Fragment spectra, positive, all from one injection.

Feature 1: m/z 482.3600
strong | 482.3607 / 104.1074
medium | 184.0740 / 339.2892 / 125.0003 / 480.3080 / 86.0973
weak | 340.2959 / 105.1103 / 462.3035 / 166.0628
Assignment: Probably LPC O-16:0, C24H52NO6P, as [M+H]+. (p = 0.73). tR 514 s.
Fragment ions: 86.0973: C5H12N+ | 104.1074: C5H14NO+ | 125.0003: C2H6O4P+ | 166.0628: C5H13NO3P+ | 184.0740: C5H15NO4P+ | 482.3607: C24H53NO6P+ (precursor)

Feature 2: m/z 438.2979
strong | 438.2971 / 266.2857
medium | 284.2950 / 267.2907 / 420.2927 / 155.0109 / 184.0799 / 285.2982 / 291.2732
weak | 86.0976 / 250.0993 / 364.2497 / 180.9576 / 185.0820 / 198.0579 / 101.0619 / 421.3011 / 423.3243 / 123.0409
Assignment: Ranked ion formulas (unconfirmed): C21H45NO6P+ 0.20. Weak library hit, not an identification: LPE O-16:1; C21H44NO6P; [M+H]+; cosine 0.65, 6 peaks. tR 513 s.

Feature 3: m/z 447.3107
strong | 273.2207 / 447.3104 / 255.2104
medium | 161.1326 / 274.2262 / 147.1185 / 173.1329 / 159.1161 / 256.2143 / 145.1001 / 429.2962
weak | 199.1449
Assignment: Ion formula probably C27H43O5+. This scan alone may not settle the call. tR 534 s.

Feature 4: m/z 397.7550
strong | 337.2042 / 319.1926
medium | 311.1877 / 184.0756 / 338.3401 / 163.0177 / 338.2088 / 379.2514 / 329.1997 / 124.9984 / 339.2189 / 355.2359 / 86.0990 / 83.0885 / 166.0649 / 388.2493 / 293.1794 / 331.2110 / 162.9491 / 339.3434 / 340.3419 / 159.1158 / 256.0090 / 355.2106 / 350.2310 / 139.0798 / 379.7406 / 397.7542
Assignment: No confident formula. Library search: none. tR 522 s.

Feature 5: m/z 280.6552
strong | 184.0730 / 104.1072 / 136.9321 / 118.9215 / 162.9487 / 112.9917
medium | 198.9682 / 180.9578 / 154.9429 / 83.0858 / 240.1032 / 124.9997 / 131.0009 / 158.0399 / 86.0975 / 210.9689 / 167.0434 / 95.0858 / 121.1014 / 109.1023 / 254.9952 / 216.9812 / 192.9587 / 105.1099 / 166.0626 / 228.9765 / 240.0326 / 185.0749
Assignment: Reads as inorganic or metal-containing ion. (p = 0.80). tR 515 s.

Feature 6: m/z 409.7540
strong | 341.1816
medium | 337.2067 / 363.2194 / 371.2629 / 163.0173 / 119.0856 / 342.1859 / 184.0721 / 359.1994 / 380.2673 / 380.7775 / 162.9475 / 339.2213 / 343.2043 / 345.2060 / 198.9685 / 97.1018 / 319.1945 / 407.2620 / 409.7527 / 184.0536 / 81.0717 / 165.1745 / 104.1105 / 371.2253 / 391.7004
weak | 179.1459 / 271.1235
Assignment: Fragments with one fitting formula: 119.0856 C9H11+, 97.1018 C7H13+. No confident formula. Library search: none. tR 521 s.

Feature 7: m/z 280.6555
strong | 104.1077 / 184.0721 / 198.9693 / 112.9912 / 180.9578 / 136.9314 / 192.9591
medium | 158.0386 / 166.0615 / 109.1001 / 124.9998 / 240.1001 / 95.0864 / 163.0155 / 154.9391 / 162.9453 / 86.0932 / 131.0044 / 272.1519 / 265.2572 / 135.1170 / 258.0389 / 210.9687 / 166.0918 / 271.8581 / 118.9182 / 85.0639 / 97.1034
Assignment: Reads as inorganic or metal-containing ion. (p = 0.80). tR 517 s.

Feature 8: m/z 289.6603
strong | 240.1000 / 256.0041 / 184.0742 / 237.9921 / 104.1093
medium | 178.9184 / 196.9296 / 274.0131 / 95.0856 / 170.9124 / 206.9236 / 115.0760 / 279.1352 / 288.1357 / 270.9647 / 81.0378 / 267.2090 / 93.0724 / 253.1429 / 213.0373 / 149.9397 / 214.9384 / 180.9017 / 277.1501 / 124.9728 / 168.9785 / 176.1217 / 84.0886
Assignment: No confident formula. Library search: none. tR 514 s.

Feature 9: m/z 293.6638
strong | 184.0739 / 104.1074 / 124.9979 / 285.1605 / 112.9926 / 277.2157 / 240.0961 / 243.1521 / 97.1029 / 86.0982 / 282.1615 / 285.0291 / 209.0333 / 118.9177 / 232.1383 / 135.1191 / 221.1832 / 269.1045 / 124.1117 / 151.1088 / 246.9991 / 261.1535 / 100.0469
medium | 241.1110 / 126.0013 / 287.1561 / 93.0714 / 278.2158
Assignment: No confident formula. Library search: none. tR 530 s.

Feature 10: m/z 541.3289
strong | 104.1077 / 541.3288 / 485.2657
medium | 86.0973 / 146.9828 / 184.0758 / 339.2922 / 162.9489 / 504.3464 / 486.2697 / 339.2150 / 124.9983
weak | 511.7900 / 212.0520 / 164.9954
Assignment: Fragments with one fitting formula: 104.1077 C5H14NO+, 86.0973 C5H12N+. Possible markers: 104.1077 (choline). No confident formula. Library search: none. tR 517 s.

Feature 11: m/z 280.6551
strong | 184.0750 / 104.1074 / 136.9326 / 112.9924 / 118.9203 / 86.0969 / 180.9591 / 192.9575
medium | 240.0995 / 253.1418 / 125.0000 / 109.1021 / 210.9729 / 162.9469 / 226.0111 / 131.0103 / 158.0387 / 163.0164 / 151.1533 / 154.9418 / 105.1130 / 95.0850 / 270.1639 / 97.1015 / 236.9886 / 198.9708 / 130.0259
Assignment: Reads as inorganic or metal-containing ion. (p = 0.80). tR 514 s.

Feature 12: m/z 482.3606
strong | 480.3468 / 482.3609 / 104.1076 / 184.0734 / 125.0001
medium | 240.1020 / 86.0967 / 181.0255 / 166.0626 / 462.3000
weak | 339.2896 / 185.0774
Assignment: Probably LPC O-16:0, C24H52NO6P, as [M+H]+. (p = 0.73). tR 516 s.
Fragment ions: 86.0967: C5H12N+ | 104.1076: C5H14NO+ | 125.0001: C2H6O4P+ | 166.0626: C5H13NO3P+ | 184.0734: C5H15NO4P+ | 339.2896: C21H39O3+ | 482.3609: C24H53NO6P+ (precursor)

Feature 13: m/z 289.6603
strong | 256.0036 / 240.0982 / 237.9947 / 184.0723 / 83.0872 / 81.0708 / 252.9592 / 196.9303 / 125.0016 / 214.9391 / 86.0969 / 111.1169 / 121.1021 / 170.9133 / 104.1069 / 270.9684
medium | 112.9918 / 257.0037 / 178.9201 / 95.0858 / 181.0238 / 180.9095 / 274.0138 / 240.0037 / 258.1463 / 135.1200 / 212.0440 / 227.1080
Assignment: Fragments with one fitting formula: 86.0969 C5H12N+, 81.0708 C6H9+. No confident formula. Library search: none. tR 516 s.

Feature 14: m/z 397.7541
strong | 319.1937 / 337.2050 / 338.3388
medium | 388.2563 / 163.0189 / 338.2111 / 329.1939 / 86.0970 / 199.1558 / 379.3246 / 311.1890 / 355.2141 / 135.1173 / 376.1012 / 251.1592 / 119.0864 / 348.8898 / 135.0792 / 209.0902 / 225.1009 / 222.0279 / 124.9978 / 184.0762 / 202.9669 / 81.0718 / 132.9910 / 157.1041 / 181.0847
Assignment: Fragments with one fitting formula: 135.1173 C10H15+, 119.0864 C9H11+, 86.0970 C5H12N+. No confident formula. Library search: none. tR 520 s.

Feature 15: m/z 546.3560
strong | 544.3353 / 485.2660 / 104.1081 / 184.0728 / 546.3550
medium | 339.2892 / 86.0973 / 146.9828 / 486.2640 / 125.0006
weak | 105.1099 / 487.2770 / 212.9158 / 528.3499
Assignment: The ion is C26H54NNaO7P+. This scan alone may not settle the call. tR 513 s.

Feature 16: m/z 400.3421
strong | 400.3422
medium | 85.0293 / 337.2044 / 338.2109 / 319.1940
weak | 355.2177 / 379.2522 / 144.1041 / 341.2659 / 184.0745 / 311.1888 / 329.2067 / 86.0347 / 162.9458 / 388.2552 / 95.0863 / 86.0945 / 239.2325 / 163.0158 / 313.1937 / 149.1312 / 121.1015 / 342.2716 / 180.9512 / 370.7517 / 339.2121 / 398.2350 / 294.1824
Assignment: The ion is C23H46NO4+. tR 532 s.

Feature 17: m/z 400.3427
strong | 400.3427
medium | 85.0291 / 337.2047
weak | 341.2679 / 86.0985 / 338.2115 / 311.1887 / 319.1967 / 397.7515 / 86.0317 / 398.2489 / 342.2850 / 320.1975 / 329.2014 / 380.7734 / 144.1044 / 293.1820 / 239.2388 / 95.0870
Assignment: The ion is C23H46NO4+. This scan alone may not settle the call. (p = 0.94). tR 534 s.
Fragment ions: 85.0291: C4H5O2+ | 239.2388: C16H31O+ | 400.3427: C23H46NO4+ (precursor)

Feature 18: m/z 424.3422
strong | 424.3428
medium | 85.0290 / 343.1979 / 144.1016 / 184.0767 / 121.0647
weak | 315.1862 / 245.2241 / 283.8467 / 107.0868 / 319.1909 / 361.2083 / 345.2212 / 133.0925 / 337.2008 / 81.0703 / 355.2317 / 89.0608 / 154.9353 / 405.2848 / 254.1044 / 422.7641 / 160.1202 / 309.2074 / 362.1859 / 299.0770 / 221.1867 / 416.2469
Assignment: Ion formula probably C25H46NO4+. tR 518 s.

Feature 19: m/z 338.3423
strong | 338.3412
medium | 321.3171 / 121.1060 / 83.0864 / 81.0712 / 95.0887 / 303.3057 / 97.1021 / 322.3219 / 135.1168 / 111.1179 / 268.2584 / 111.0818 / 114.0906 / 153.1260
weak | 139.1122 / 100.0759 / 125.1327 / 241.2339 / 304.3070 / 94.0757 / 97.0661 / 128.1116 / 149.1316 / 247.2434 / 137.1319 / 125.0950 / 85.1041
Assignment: Probably FA 22:1 amide, C22H43NO, as [M+H]+. (p = 0.76). tR 521 s.
Fragment ions: 81.0712: C6H9+ | 83.0864: C6H11+ | 97.0661: C6H9O+ | 97.1021: C7H13+ | 100.0759: C5H10NO+ | 111.0818: C7H11O+ | 111.1179: C8H15+ | 125.1327: C9H17+ | 135.1168: C10H15+ | 139.1122: C9H15O+ | 303.3057: C22H39+ (H2O + NH3 lost) | 321.3171: C22H41O+ (NH3 lost) | 338.3412: C22H44NO+ (precursor)

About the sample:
Organism: Mus musculus
Acquired on: maXis 4G
Preparation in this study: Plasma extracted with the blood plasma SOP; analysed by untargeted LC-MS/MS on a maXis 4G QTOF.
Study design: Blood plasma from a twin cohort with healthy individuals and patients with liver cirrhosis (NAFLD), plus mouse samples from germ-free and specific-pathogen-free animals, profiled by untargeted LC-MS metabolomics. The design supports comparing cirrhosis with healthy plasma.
Group: specific-pathogen-free mouse
Dataset: Nobel twin study blood plasma
Repository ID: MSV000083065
